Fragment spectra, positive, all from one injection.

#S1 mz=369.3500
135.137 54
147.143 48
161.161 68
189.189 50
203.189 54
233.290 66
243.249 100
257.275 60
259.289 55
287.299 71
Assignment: Composition C27H45+; not identified further. This scan alone may not settle the call. Much of the strong signal is not assigned to this ion. Observed at 28.1 min.

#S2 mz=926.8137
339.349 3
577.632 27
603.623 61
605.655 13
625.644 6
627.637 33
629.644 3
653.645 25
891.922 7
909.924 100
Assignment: Best ion formula, uncertain: C59H108NO6+. Observed at 28.1 min.

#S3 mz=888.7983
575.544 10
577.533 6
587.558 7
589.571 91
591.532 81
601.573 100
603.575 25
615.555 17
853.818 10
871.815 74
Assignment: Composition C56H106NO6+; not identified further. Observed at 28.2 min.

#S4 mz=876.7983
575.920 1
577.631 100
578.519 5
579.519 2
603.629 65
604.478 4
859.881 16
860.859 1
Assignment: Best ion formula, uncertain: C55H106NO6+. Observed at 28.2 min.

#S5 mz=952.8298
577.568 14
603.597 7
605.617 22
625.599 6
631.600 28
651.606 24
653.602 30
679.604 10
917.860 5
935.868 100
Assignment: Best ion formula, uncertain: C61H110NO6+. Much of the strong signal is not assigned to this ion. Observed at 28.2 min.

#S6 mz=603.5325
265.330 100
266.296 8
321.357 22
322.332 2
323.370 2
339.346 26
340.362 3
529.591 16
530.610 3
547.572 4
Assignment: Best ion formula, uncertain: C39H71O4+. This scan alone may not settle the call. Observed at 28.2 min.

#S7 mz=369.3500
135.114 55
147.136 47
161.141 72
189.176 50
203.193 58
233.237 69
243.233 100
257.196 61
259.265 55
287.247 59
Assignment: Best ion formula, uncertain: C27H45+. This scan alone may not settle the call. Much of the strong signal is not assigned to this ion. Observed at 28.3 min.

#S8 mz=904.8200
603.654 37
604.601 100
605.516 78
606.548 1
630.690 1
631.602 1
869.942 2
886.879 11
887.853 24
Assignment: Best ion formula, uncertain: C57H108NO6+. The selected precursor is its M+2 isotope peak. Observed at 28.3 min.

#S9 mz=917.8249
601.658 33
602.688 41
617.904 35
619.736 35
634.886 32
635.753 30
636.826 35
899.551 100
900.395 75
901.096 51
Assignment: Best ion formula, uncertain: C57H109N2O6+. This scan alone may not settle the call. Observed at 28.3 min.

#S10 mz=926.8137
269.222 4
287.245 9
339.372 2
341.341 2
603.628 3
605.608 100
625.577 21 C39H77O5+
627.570 21 C42H75O3+
891.952 3
909.866 51
Assignment: Best ion formula, uncertain: C59H108NO6+. (p = 0.68). Observed at 28.3 min.

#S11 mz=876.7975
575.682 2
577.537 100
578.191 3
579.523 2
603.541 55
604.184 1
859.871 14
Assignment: Best ion formula, uncertain: C55H106NO6+. Observed at 28.3 min.

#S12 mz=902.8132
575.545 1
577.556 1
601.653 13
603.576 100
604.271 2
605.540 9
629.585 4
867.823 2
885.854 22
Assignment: Composition C57H108NO6+; not identified further. This scan alone may not settle the call. Observed at 28.3 min.

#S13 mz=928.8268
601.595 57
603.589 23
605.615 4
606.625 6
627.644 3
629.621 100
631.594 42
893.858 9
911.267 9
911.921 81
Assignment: Composition C59H110NO6+; not identified further. This scan alone may not settle the call. Observed at 28.3 min.

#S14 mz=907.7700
603.589 9
605.633 8
606.649 8
607.630 5
623.589 32
625.556 100 C42H73O3+
626.501 6
627.577 22
651.600 4
889.920 4
Assignment: Ion C57H104NaO6+, likely [M+Na]+ of C57H104O6; structure open. Class: Glycerolipids. This scan alone may not settle the call. (p = 0.91). Observed at 28.4 min.

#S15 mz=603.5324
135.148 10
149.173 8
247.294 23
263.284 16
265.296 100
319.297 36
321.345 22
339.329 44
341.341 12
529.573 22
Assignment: Best ion formula, uncertain: C39H71O4+. Observed at 28.4 min.

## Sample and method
Acquired on: LTQ Velos ETD
Run type: pooled QC
Method: LC-MS/MS lipidomics, positive mode
Study: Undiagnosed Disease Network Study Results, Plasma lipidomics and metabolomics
Keywords: metabolomics, lipidomics, rare disease, undiagnosed diseases, plasma
